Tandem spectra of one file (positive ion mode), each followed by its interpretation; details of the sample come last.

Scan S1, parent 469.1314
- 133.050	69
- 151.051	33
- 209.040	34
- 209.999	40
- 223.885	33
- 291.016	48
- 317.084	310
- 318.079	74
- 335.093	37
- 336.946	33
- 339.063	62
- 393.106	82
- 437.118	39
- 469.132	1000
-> C19H26NaO12+; most likely C19H26O12 as [M+Na]+. No structure assigned. This scan alone may not settle the call. (p = 0.89). RT = 109 s.
Fragment ions: m/z 133.050 C5H9O4+; m/z 317.084 C11H18NaO9+ loss of C8H8O3; m/z 469.132 precursor

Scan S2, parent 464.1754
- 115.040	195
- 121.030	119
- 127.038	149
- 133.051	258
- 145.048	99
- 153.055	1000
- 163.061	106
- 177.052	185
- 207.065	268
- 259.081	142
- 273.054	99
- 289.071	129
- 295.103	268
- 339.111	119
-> [M+NH4]+ of C19H26O12; a weak lead is Gaultherin, COC(=O)c1ccccc1OC1OC(COC2OCC(O)C(O)C2O)C(O)C(O)C1O or something close to it. (p = 0.58). RT = 109 s.
Ranked candidates for C19H26O12 [M+NH4]+: 0.19 Gaultherin, COC(=O)c1ccccc1OC1OC(COC2OCC(O)C(O)C2O)C(O)C(O)C1O; 0.04 COC(=O)c1ccccc1OC1OC(COC2OC(CO)C(O)C2O)C(O)C(O)C1O; 0.04 COC(=O)c1ccccc1OC1OC(COC2OCC(O)(CO)C2O)C(O)C(O)C1O; 0.73 not listed
Fragment ions: m/z 115.040 C5H7O3+; m/z 145.048 C6H9O4+; m/z 153.055 C8H9O3+; m/z 207.065 C11H11O4+; m/z 259.081 C11H15O7+; m/z 295.103 C11H19O9+ loss of C8H11NO3

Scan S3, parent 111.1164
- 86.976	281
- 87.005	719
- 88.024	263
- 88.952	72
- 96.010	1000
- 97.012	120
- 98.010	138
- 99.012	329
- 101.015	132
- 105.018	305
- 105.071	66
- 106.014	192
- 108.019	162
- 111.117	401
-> Unknown. RT = 112 s

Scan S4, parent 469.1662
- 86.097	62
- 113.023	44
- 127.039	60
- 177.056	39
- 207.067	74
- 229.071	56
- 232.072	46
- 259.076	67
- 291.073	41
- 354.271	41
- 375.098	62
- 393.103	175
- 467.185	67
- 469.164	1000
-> Low-mass fragments fit 127.039 C6H7O3+, 113.023 C5H5O3+. RT = 112 s

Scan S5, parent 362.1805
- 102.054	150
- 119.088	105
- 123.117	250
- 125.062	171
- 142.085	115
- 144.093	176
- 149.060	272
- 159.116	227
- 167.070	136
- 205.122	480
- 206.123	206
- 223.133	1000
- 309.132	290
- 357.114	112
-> Ion formula probably C16H28NO8+. (p = 0.82). RT = 114 s.
Fragment ions: m/z 123.117 C9H15+; m/z 144.093 C11H12+•; m/z 149.060 C9H9O2+; m/z 159.116 C12H15+; m/z 167.070 C9H11O3+ loss of C7H17NO5; m/z 205.122 C13H17O2+ loss of C3H11NO6; m/z 223.133 C13H19O3+ loss of C3H9NO5; m/z 309.132 C16H21O6+ loss of 2 H2O + NH3

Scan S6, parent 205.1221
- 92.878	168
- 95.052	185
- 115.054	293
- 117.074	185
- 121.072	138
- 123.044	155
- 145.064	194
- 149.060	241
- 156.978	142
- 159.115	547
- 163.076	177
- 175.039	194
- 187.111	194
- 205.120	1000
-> Losses from the precursor: H2O to 187.111, C3H6 to 163.076, C4H8 to 149.060. Low-mass fragments fit 123.044 C7H7O2+, 115.054 C9H7+. RT = 115 s

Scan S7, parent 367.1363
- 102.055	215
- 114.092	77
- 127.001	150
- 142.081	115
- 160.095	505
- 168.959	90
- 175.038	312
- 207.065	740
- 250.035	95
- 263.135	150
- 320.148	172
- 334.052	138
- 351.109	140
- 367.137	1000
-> Ion formula probably C16H24NaO8+. RT = 115 s

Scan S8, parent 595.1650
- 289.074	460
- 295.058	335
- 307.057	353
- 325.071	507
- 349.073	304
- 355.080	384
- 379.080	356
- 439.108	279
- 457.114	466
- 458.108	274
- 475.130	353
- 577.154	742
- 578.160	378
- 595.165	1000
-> Composition C27H31O15+; not identified further. RT = 116 s

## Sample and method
Sample origin: Citrus sinensis
MS platform: maXis 4G
Preparation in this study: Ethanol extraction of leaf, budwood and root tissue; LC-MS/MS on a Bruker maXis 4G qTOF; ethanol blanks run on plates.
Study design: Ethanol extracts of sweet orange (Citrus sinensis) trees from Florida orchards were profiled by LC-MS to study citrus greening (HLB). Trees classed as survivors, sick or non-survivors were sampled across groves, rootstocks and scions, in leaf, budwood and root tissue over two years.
Health: Sick
Strain: Ruby Red scion
Extract: ethanol
Material: Budwood
Disease rating: 3
Genotype: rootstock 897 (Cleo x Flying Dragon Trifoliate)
Setting: orchard grove
Project: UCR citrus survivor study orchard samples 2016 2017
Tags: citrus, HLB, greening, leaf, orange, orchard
